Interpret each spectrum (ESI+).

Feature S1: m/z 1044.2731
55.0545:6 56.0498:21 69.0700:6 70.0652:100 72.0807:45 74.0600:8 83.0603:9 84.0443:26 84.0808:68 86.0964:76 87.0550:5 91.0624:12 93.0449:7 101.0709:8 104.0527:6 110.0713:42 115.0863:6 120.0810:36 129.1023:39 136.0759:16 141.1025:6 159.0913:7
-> Small ions: 136.0759 C8H10NO+, 110.0713 C5H8N3+, 86.0964 C5H12N+, 84.0808 C5H10N+, 84.0443 C4H6NO+, 72.0807 C4H10N+, 70.0652 C4H8N+, 56.0498 C3H6N+. Eluted at 5.2 min.

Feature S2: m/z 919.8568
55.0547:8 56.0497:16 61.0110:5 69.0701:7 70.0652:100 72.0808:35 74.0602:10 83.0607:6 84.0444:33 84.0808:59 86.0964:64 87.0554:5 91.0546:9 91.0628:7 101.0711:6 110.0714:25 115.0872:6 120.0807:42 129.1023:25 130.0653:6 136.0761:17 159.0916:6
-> Small ions: 136.0761 C8H10NO+, 110.0714 C5H8N3+, 86.0964 C5H12N+, 84.0808 C5H10N+, 84.0444 C4H6NO+, 72.0808 C4H10N+, 70.0652 C4H8N+, 56.0497 C3H6N+. Eluted at 5.2 min.

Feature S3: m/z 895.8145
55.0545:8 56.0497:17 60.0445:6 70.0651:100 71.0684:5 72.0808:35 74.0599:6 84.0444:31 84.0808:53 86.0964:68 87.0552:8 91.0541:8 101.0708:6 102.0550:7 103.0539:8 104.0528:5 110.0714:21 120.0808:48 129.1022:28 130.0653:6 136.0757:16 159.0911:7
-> Small ions: 136.0757 C8H10NO+, 110.0714 C5H8N3+, 86.0964 C5H12N+, 84.0808 C5H10N+, 84.0444 C4H6NO+, 72.0808 C4H10N+, 70.0651 C4H8N+, 56.0497 C3H6N+. Eluted at 5.2 min.

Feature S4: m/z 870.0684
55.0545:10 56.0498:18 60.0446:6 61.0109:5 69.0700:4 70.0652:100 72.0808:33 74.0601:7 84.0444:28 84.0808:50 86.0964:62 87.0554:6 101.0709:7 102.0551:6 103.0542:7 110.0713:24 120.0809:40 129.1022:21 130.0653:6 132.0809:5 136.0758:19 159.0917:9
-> Small ions: 136.0758 C8H10NO+, 110.0713 C5H8N3+, 86.0964 C5H12N+, 84.0808 C5H10N+, 84.0444 C4H6NO+, 72.0808 C4H10N+, 70.0652 C4H8N+, 56.0498 C3H6N+. Eluted at 5.2 min.

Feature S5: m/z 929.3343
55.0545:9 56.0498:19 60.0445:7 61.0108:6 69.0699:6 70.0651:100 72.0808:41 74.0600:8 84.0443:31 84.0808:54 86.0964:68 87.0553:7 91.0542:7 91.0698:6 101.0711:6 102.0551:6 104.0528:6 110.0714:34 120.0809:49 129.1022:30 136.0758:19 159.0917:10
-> Small ions: 136.0758 C8H10NO+, 110.0714 C5H8N3+, 86.0964 C5H12N+, 84.0808 C5H10N+, 84.0443 C4H6NO+, 72.0808 C4H10N+, 70.0651 C4H8N+, 56.0498 C3H6N+. Eluted at 5.2 min.

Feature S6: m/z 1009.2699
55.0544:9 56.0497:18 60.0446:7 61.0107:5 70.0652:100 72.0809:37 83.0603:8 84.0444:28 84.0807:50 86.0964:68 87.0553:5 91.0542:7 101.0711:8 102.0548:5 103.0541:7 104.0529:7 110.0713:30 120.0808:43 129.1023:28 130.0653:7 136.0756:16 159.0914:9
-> Small ions: 136.0756 C8H10NO+, 110.0713 C5H8N3+, 86.0964 C5H12N+, 84.0807 C5H10N+, 84.0444 C4H6NO+, 72.0809 C4H10N+, 70.0652 C4H8N+, 56.0497 C3H6N+. Eluted at 5.2 min.

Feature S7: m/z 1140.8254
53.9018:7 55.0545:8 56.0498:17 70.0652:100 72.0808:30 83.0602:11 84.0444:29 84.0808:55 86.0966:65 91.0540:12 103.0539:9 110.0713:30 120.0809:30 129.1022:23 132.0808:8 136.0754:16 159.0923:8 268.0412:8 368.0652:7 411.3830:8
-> Small ions: 136.0754 C8H10NO+, 110.0713 C5H8N3+, 86.0966 C5H12N+, 84.0808 C5H10N+, 84.0444 C4H6NO+, 72.0808 C4H10N+, 70.0652 C4H8N+, 56.0498 C3H6N+. Eluted at 5.2 min.

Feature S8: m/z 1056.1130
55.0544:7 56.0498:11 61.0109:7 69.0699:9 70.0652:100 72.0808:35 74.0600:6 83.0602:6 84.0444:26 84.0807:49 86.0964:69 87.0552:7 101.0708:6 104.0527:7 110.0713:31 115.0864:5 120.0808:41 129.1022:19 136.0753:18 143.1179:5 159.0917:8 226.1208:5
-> Small ions: 136.0753 C8H10NO+, 110.0713 C5H8N3+, 86.0964 C5H12N+, 84.0807 C5H10N+, 84.0444 C4H6NO+, 72.0808 C4H10N+, 70.0652 C4H8N+, 56.0498 C3H6N+. Eluted at 5.2 min.

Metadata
Organism or sample type: Mus musculus
Mass spectrometer: Q Exactive
Extract: 70% methanol
Material: liver
Title: BAAT knockout mouse metabolome
